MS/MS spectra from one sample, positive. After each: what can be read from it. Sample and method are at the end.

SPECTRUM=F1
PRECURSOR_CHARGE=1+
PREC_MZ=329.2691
(79.0549 | 8) C6H7+; (81.0706 | 43) C6H9+; (83.0862 | 10) C6H11+; (85.0655 | 6) C5H9O+
(93.0704 | 15) C7H9+; (95.0861 | 46) C7H11+; (97.0654 | 6) C6H9O+; (97.1016 | 10) C7H13+
(99.0809 | 6) C6H11O+; (105.0702 | 7) C8H9+; (107.0860 | 16) C8H11+; (109.1017 | 32) C8H13+
(114.1281 | 25); (115.1315 | 15); (119.0856 | 9) C9H11+; (121.1015 | 20) C9H13+
(123.1172 | 16) C9H15+; (125.0964 | 19) C8H13O+; (131.0857 | 8) C10H11+; (133.1013 | 10) C10H13+
(135.1171 | 15) C10H15+; (137.1329 | 8) C10H17+; (139.1120 | 6) C9H15O+; (145.1013 | 8) C11H13+
(147.1169 | 12) C11H15+; (149.1326 | 8) C11H17+; (159.1168 | 8) C12H15+; (161.1329 | 10) C12H17+
(170.0965 | 6); (173.1328 | 6) C13H17+; (243.2110 | 11) C18H27+ (CH10O4 lost); (261.2214 | 28) C18H29O+ (CH8O3 lost)
(275.2009 | 25); (279.2320 | 100) C18H31O2+ (CH6O2 lost); (293.2110 | 24); (297.2422 | 15) C18H33O3+ (CH4O lost)
-> Likely formula C19H36O4 ([M+H]+, ion C19H37O4+). (p = 0.83). Retention time: 7.4 min.

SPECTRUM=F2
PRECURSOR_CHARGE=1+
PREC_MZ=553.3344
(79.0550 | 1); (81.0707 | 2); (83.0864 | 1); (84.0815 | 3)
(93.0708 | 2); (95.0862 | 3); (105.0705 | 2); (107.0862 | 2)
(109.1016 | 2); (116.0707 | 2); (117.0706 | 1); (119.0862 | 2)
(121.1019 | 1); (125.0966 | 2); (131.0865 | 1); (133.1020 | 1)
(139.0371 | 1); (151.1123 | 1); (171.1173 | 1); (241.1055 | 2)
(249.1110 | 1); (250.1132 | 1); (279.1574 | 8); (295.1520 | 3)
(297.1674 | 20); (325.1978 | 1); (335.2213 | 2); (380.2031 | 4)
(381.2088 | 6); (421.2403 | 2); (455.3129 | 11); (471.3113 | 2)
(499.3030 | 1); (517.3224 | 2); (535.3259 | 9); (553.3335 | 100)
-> Mass differences fit H2O to 535.3259. Small ions: 171.1173 C13H15+, 151.1123 C10H15O+, 133.1020 C10H13+, 131.0865 C10H11+, 125.0966 C8H13O+, 121.1019 C9H13+, 119.0862 C9H11+, 117.0706 C9H9+, 116.0707 C5H10NO2+, 109.1016 C8H13+, 107.0862 C8H11+, 105.0705 C8H9+, 95.0862 C7H11+, 93.0708 C7H9+, 84.0815 C5H10N+, 83.0864 C6H11+, 81.0707 C6H9+, 79.0550 C6H7+. Retention time: 7.5 min.

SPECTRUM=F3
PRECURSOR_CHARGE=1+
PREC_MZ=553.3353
(79.0550 | 2) C6H7+; (81.0706 | 3) C6H9+; (91.0551 | 2) C7H7+; (93.0706 | 2) C7H9+
(95.0863 | 3) C7H11+; (97.1021 | 2) C7H13+; (99.0811 | 2) C6H11O+; (105.0703 | 1) C8H9+
(107.0862 | 2) C8H11+; (109.1020 | 3) C8H13+; (119.0859 | 2) C9H11+; (121.1019 | 2) C9H13+
(125.0968 | 2) C8H13O+; (133.1014 | 1) C10H13+; (145.1017 | 2) C11H13+; (151.1125 | 2) C10H15O+
(157.1014 | 1) C12H13+; (173.1330 | 1) C13H17+; (177.0916 | 2) C11H13O2+; (241.1045 | 7) C10H18NaO5+
(263.0817 | 7); (275.2015 | 2) C18H27O2+; (279.1560 | 5) C14H24NaO4+; (281.0921 | 4)
(281.1729 | 1) C14H26NaO4+; (291.0762 | 2); (295.1500 | 4); (297.1345 | 2) C15H21O6+
(297.1671 | 12) C14H26NaO5+; (309.0867 | 8); (317.2124 | 2); (335.2197 | 8) C18H32NaO4+
(410.1500 | 12); (455.3131 | 4); (535.3220 | 7); (553.3354 | 100) C28H50NaO9+ precursor
-> Tentative composition C28H50NaO9+. (p = 0.55). Retention time: 7.7 min.

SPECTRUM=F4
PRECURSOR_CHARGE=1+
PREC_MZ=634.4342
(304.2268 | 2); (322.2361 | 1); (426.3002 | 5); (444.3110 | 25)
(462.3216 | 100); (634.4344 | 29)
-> Ranked ion formulas (unconfirmed): C36H60NO8+, score 0.16. Retention time: 7.7 min.

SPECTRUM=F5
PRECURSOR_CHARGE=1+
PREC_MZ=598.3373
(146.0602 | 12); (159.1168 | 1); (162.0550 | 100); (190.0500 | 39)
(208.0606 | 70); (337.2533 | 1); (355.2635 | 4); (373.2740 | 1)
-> Ranked ion formulas (unconfirmed): C34H48NO8+, score 0.81; C27H53NO11P+, score 0.10. Assuming C34H48NO8+: fragment formulas: 355.2635 C24H35O2+, 208.0606 C10H10NO4+, 190.0500 C10H8NO3+, 162.0550 C9H8NO2+, 146.0602 C9H8NO+. Retention time: 7.8 min.

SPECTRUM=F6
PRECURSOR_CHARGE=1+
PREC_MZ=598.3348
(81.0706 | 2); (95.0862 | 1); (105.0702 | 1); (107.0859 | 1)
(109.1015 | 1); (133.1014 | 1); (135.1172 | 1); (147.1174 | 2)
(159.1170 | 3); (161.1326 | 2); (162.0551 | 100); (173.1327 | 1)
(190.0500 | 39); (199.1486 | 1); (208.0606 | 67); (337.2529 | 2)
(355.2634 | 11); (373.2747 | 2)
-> Ranked ion formulas (unconfirmed): C27H53NO11P+, score 0.61. If right, neutral C27H52NO11P, [M+H]+. Assuming C27H53NO11P+: fragment formulas: 355.2634 C24H35O2+, 208.0606 C10H10NO4+, 190.0500 C10H8NO3+, 162.0551 C9H8NO2+. Retention time: 7.9 min.

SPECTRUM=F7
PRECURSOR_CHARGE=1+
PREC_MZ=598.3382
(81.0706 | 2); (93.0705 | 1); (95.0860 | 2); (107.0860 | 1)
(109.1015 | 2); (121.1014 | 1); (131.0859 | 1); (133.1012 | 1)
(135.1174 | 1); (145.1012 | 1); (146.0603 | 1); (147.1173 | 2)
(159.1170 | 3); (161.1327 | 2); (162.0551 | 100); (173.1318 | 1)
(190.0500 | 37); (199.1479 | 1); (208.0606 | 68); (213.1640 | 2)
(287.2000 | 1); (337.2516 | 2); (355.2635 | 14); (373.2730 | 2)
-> Ranked ion formulas (unconfirmed): C34H48NO8+, score 0.72. Assuming C34H48NO8+: fragment formulas: 355.2635 C24H35O2+, 208.0606 C10H10NO4+, 190.0500 C10H8NO3+, 162.0551 C9H8NO2+. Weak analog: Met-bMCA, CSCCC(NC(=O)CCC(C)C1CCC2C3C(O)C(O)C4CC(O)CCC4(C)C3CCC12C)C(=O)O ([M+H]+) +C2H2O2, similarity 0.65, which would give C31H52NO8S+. Retention time: 8.0 min.

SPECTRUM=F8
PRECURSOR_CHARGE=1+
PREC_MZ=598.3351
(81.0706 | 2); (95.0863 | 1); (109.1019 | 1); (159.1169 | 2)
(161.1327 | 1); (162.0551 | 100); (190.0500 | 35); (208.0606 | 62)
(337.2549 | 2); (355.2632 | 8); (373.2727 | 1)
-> Ranked ion formulas (unconfirmed): C27H53NO11P+, score 0.66; C34H48NO8+, score 0.09. If right, neutral C27H52NO11P, [M+H]+. Assuming C27H53NO11P+: peaks explained: 208.0606 C10H10NO4+, 190.0500 C10H8NO3+, 162.0551 C9H8NO2+. Retention time: 8.0 min.

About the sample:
Sample origin: Mus musculus
Instrument: Q Exactive
Study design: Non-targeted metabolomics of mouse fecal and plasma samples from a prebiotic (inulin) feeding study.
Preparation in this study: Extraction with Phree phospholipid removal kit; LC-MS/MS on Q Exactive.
Extract: Phree phospholipid removal kit
Material: feces
Treatment: inulin prebiotic
Project: Plasma and Fecal Samples
Keywords: metabolomics, plasma
